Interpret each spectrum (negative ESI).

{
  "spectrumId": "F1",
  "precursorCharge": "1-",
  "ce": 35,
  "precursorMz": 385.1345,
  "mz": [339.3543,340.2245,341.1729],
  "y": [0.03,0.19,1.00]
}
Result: Tentative composition C14H25O12-. This ion alone may not settle the call. Much of the strong signal is not assigned to this ion. Retention 1412 s.

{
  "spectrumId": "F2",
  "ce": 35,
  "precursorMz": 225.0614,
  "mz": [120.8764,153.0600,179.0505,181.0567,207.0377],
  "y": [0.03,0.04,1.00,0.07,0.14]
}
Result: Tentative composition C7H13O8-. A better scan would help confirm this. Much of the strong signal is not assigned to this ion. Retention 1470 s.

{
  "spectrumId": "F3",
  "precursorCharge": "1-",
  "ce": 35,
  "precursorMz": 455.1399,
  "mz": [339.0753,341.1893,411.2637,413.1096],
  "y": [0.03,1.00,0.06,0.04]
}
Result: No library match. Formula candidates: C23H24FN4OS2- 0.17. Retention 1452 s.

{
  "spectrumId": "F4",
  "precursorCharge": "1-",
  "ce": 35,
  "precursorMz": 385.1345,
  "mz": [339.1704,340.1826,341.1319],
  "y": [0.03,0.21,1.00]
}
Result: Tentative composition C14H25O12-. This ion alone may not settle the call. Much of the strong signal is not assigned to this ion. Retention 1415 s.

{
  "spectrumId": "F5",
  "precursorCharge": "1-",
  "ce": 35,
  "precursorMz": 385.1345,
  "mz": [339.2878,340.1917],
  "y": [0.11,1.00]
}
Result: Tentative composition C14H25O12-. This ion alone may not settle the call. Much of the strong signal is not assigned to this ion. Retention 1394 s.

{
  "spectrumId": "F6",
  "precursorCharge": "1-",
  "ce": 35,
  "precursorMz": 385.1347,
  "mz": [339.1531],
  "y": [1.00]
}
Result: Tentative composition C14H25O12-. This ion alone may not settle the call. Much of the strong signal is not assigned to this ion. Retention 1438 s.

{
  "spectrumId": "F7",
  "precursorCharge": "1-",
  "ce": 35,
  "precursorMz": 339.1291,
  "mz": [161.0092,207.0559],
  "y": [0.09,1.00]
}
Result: Tentative composition C13H23O10-. A better scan would help confirm this. Much of the strong signal is not assigned to this ion. Retention 1415 s.

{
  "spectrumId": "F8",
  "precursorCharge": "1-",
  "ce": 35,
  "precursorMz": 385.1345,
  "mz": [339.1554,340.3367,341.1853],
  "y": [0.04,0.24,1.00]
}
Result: Tentative composition C14H25O12-. This ion alone may not settle the call. Much of the strong signal is not assigned to this ion. Retention 1405 s.

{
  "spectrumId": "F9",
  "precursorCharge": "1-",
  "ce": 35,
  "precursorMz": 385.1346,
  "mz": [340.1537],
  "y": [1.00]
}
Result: Tentative composition C14H25O12-. This ion alone may not settle the call. Much of the strong signal is not assigned to this ion. Retention 1474 s.

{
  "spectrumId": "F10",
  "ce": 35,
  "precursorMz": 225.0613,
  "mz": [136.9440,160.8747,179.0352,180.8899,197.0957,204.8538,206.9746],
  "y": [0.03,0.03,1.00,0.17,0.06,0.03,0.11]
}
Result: Tentative composition C7H13O8-. A better scan would help confirm this. Much of the strong signal is not assigned to this ion. Retention 1433 s.

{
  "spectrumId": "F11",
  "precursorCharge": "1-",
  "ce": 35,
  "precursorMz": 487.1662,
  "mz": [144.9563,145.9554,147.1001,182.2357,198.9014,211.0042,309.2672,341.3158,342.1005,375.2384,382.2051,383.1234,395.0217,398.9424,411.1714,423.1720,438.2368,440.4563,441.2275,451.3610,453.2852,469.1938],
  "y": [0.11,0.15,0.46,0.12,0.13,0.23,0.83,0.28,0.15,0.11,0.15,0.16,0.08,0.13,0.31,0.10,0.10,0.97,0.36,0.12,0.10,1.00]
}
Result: Tentative composition C18H31O15-. Much of the strong signal is not assigned to this ion. Retention 1417 s.

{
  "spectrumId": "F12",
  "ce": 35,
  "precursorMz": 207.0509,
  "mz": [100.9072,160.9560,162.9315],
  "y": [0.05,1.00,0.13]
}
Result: Tentative composition C7H11O7-. Much of the strong signal is not assigned to this ion. Retention 1444 s.

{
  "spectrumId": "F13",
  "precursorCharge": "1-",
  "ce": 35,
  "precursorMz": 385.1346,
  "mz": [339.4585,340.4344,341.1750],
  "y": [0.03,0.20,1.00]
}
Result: Tentative composition C14H25O12-. This ion alone may not settle the call. Much of the strong signal is not assigned to this ion. Retention 1418 s.

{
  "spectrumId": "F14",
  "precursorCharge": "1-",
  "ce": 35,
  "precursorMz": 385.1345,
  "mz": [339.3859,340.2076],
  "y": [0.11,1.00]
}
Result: Tentative composition C14H25O12-. This ion alone may not settle the call. Much of the strong signal is not assigned to this ion. Retention 1399 s.

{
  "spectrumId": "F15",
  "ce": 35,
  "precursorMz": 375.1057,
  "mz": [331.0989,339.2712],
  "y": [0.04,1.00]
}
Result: Tentative composition C13H24ClO10-. This ion alone may not settle the call. Much of the strong signal is not assigned to this ion. Retention 1410 s.

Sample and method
Listed for the study as a whole: Petroselinum crispum, blank sample
Acquired on: LTQ-FT (Thermo Fisher Scientific)
Sample metadata: treatment: cultivation shelf grown, 15N labeled; organism: Petroselinum crispum; tissue: root; cultivar: Paramount
Project: LC-MS analysis of parsley
